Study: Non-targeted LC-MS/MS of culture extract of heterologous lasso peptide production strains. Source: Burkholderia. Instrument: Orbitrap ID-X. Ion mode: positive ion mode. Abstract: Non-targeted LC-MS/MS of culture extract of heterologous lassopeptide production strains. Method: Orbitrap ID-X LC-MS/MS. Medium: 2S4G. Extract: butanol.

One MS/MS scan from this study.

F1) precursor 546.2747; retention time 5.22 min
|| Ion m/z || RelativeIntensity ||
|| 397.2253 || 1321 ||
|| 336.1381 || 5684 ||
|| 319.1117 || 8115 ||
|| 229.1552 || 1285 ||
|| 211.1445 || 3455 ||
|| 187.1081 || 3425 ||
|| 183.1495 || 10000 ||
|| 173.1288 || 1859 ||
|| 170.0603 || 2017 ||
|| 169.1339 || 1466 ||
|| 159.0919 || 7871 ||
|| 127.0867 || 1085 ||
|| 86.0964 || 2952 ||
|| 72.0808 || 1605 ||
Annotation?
Tentative composition C27H40N5O5S+.
Structure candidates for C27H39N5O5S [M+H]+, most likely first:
  CCC(C)C(NC(=O)C1CCCN1)C(=O)NC(Cc1c[nH]c2ccccc12)C(=O)NC(CCSC)C(=O)O (in silico) 0.05
  CSCCC(NC(=O)C(Cc1c[nH]c2ccccc12)NC(=O)C(CC(C)C)NC(=O)C1CCCN1)C(=O)O (in silico) 0.05
  other 0.90
Peak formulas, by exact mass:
  m/z 319.1117 C16H19N2O3S+
  m/z 229.1552 C11H21N2O3+
  m/z 211.1445 C11H19N2O2+
  m/z 187.1081 C8H15N2O3+
  m/z 183.1495 C10H19N2O+
  m/z 173.1288 C8H17N2O2+
  m/z 169.1339 C9H17N2O+
  m/z 159.0919 C10H11N2+
  m/z 127.0867 C6H11N2O+
  m/z 86.0964 C5H12N+
  m/z 72.0808 C4H10N+
